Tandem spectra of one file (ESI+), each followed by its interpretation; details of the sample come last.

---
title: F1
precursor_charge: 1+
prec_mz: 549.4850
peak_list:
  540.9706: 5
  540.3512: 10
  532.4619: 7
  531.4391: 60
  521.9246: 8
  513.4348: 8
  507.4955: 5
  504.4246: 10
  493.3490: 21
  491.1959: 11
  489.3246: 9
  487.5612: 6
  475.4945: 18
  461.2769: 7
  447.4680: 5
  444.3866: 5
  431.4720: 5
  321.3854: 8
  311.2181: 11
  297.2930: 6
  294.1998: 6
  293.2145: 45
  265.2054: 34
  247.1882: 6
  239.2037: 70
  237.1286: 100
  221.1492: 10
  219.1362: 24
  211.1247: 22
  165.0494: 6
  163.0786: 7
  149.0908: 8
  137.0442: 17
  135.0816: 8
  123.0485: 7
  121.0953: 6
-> The ion is C35H65O4+. This scan alone may not settle the call. Retention time: 2528 s.

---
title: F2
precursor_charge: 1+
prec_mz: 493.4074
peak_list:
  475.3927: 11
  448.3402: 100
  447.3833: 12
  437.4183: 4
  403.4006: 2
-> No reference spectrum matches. Ranked ion formulas (unconfirmed): C27H57O7+ (42% of fragment height). Retention time: 2531 s.

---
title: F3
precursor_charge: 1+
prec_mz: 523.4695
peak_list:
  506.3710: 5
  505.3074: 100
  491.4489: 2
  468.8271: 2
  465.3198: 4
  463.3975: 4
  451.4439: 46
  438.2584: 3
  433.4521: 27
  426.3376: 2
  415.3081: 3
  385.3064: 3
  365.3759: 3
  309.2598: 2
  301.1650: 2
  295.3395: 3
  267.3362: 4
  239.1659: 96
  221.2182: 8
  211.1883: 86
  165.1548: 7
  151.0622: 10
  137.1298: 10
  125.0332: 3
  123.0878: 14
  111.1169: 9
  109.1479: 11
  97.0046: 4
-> The ion is C33H63O4+. This scan alone may not settle the call. Retention time: 2582 s.

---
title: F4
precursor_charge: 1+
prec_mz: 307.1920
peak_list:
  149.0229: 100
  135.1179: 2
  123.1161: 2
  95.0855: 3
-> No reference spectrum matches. Ranked ion formulas (unconfirmed): C15H31O4S+ (52% of fragment height). Retention time: 2715 s.

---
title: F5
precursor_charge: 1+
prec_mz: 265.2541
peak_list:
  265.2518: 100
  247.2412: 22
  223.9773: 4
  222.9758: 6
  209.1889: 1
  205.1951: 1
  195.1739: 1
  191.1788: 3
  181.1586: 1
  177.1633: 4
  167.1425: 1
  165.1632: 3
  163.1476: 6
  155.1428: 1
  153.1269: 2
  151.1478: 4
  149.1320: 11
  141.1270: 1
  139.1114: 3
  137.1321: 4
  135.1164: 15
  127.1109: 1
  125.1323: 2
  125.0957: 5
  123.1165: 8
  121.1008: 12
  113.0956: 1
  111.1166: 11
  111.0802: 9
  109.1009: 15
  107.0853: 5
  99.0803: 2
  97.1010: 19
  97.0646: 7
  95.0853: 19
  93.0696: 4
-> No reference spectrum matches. Formula: undetermined. Fragments with one fitting formula: 163.1476 C12H19+, 151.1478 C11H19+, 149.1320 C11H17+, 141.1270 C9H17O+, 139.1114 C9H15O+, 137.1321 C10H17+, 135.1164 C10H15+, 125.1323 C9H17+, 125.0957 C8H13O+, 123.1165 C9H15+, 121.1008 C9H13+, 111.1166 C8H15+, 111.0802 C7H11O+, 109.1009 C8H13+, 107.0853 C8H11+, 99.0803 C6H11O+, 97.1010 C7H13+, 97.0646 C6H9O+, 95.0853 C7H11+, 93.0696 C7H9+. Retention time: 2716 s.

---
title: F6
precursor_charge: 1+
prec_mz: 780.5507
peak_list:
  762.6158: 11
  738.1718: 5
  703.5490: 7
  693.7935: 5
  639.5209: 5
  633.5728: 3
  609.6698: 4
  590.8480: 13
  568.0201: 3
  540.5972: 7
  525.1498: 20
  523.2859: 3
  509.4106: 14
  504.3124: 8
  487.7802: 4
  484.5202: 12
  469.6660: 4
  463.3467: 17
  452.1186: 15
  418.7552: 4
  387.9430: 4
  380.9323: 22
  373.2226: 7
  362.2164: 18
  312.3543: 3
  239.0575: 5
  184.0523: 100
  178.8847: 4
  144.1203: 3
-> A weak lead: PC 36:5, C44H79NO8P, [M]+. Retention time: 2772 s.

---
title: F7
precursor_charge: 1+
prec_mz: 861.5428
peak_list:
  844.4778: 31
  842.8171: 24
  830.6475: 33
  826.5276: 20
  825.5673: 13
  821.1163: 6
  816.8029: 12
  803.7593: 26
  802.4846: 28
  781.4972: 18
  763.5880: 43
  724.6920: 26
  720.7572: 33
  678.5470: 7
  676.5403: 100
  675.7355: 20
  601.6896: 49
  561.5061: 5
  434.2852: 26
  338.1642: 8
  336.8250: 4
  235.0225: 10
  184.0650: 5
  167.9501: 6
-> Ion formula probably C48H79NO10P+. The selected precursor is its M+1 isotope peak. Retention time: 2794 s.

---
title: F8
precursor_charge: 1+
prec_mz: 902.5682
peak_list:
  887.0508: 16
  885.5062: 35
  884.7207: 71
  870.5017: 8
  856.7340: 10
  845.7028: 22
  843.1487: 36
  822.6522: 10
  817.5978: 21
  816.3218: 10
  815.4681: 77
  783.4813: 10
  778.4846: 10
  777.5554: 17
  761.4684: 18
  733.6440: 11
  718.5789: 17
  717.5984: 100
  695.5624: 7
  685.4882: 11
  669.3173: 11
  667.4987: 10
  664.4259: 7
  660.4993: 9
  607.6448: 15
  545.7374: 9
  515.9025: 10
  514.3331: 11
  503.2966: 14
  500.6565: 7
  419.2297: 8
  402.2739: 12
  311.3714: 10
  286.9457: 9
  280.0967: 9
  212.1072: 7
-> Ion formula probably C47H85NO13P+. This ion alone may not settle the call. Retention time: 2798 s.

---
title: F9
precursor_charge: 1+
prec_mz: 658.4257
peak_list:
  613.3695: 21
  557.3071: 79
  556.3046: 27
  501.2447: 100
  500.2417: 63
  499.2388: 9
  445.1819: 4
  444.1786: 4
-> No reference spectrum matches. Ranked ion formulas (unconfirmed): C38H60NO8+ (73% of fragment height). Mass differences fit C2H7N to 613.3695. Retention time: 2830 s.

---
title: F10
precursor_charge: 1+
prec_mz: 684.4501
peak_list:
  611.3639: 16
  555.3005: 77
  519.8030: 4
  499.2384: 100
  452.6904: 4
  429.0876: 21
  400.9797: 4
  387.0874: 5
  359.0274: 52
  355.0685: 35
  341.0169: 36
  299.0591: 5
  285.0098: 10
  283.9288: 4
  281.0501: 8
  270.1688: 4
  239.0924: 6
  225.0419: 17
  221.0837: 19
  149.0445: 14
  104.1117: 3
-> Likely siloxane background ion. Retention time: 2831 s.

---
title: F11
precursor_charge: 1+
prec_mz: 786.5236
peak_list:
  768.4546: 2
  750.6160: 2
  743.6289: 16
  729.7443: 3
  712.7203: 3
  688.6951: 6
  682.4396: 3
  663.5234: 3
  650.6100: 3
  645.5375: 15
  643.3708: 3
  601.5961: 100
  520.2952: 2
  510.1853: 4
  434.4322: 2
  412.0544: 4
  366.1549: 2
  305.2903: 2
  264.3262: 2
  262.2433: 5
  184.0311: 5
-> Ion formula probably C42H77NO10P+. Retention time: 2834 s.

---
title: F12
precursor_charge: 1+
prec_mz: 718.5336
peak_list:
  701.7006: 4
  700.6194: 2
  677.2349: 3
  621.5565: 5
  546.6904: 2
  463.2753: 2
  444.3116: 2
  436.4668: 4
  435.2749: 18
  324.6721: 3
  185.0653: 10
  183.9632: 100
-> Ion formula probably C39H77NO8P+. Retention time: 2870 s.
Fragment ions: 183.9632 = C2H3NO7P+

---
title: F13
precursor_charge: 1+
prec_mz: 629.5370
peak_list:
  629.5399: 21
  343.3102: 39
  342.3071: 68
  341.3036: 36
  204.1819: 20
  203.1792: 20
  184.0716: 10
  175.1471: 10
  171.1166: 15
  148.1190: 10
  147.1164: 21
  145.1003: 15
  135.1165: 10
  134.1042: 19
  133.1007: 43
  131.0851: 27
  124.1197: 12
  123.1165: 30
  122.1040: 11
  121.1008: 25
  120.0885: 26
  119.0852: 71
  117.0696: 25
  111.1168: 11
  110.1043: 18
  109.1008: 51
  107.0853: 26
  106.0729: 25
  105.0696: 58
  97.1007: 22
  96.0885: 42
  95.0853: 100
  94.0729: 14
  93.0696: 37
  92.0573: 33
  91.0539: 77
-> Ion formula probably C41H71O4+. Retention time: 2965 s.

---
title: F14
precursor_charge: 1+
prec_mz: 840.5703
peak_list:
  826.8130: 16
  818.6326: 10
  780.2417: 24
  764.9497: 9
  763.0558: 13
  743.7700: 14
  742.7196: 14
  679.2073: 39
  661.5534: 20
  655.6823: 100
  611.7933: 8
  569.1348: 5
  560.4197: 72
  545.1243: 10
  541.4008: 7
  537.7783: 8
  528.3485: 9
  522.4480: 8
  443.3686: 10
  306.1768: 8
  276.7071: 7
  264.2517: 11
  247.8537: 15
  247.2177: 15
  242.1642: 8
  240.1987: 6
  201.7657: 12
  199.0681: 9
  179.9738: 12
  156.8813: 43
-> Ion formula probably C46H83NO10P+. Much of the strong signal is not assigned to this ion. Retention time: 3252 s.

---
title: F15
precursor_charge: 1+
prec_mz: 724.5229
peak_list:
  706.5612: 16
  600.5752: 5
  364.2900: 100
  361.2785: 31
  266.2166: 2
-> The ion is C41H75NO7P+. This scan alone may not settle the call. Retention time: 3273 s.

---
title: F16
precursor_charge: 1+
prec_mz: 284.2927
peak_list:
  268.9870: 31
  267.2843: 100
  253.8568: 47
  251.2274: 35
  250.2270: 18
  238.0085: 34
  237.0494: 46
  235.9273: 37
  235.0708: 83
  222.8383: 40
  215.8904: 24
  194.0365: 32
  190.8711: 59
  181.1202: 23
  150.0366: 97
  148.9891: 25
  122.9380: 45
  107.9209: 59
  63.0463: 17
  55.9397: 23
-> Ion formula probably C18H38NO+. Much of the strong signal is not assigned to this ion. Retention time: 3412 s.

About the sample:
Sample origin: Mus musculus
Acquired on: LTQ Orbitrap Velos
Extract: MPLEx chloroform/methanol, lipid phase
Treatment: wild-type West Nile virus
Method: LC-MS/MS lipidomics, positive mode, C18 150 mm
Time: 6 days
Material: brain cortex
Strain: C57BL/6J
Title: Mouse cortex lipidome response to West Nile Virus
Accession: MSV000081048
